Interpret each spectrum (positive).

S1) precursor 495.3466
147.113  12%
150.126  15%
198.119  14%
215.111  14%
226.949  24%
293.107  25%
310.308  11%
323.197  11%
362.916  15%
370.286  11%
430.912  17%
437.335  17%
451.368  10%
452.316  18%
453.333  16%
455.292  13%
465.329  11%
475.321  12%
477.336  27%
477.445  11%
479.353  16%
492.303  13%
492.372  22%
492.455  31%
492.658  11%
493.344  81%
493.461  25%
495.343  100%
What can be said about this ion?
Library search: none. No confident formula. Mass differences fit H2O to 477.336, CH2O to 465.329, C2H2O to 453.333. RT = 13.2 min

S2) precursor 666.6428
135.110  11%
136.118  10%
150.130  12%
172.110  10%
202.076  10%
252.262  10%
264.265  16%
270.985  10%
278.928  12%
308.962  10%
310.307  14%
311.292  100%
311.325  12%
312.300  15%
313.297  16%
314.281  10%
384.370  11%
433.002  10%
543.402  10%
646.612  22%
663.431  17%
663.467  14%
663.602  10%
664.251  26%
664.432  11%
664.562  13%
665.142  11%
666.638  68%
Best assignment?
Tentative composition C42H84NO4+. RT = 12.9 min

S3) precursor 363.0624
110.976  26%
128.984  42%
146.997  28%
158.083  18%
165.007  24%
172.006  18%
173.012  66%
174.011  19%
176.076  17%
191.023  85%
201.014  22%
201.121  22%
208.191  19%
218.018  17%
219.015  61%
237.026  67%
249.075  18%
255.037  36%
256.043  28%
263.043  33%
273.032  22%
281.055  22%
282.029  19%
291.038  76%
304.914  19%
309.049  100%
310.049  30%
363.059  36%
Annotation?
Reads as metal adduct ion. A better scan would help confirm this. Estimated probability 0.74. RT = 0.8 min

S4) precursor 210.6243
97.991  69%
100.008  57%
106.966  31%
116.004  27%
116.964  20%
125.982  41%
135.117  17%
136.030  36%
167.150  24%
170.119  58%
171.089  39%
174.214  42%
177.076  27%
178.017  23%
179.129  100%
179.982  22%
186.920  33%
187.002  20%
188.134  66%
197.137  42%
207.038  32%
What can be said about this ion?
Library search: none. No confident formula. RT = 10.7 min

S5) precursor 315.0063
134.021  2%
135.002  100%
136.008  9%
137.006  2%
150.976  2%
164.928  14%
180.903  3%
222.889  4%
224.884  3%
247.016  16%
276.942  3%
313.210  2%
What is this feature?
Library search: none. Candidate ion formulas, none certain: C7H12N2O8PS+, score 0.10. RT = 0.3 min

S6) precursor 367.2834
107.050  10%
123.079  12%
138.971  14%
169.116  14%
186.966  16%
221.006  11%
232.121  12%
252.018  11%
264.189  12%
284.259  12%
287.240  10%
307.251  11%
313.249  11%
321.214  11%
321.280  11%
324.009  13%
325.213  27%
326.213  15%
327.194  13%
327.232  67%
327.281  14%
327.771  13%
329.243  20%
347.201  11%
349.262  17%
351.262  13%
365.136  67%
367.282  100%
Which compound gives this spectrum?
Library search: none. No confident formula. Mass differences fit 3 H2O to 313.249. RT = 10.2 min

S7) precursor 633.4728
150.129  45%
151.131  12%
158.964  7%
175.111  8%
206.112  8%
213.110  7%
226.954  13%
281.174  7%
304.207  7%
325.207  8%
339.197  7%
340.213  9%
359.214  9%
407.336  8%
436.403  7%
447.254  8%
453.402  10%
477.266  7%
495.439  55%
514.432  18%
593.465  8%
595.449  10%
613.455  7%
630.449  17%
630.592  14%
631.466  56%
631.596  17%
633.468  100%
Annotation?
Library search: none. No confident formula. Mass differences fit C6H12O6 to 453.402. By mass alone: 150.129 C10H16N+. RT = 13.8 min

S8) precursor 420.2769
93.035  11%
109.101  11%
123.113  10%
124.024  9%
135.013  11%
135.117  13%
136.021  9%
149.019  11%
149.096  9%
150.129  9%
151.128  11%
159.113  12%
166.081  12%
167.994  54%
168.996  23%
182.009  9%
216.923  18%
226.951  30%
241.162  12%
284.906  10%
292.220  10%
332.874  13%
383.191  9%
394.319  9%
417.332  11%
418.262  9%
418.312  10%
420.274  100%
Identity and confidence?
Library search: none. No confident formula. By mass alone: 150.129 C10H16N+, 135.117 C10H15+. RT = 14.5 min

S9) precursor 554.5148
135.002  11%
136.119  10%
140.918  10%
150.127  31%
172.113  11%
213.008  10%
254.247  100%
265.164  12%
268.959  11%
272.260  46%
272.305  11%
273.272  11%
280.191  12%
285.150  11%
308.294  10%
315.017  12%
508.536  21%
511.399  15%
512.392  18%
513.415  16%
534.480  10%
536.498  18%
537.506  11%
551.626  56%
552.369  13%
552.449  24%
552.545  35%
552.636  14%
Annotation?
A weak lead: Cer 34:1;O3, C34H67NO4, [M+H]+. RT = 14.1 min

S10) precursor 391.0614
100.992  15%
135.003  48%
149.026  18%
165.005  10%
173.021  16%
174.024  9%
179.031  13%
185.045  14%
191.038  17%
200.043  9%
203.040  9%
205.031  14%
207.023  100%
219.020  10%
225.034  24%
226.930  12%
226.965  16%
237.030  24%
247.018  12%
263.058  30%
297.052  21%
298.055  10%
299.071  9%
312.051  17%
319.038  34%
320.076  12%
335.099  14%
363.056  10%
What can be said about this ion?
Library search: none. Candidate ion formulas, none certain: C17H15N2O7S+, score 0.14. RT = 0.8 min

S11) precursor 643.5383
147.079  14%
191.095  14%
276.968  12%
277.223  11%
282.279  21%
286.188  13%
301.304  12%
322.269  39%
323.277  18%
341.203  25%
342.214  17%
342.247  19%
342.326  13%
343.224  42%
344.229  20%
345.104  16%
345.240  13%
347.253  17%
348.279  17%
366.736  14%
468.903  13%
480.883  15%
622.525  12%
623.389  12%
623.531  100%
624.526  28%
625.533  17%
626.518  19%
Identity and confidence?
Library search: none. No confident formula. Mass differences fit HF to 623.531. RT = 10.8 min

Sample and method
Organism or sample type: Veillonella oral taxon 158
MS platform: maXis
Material: biofilm extract
Title: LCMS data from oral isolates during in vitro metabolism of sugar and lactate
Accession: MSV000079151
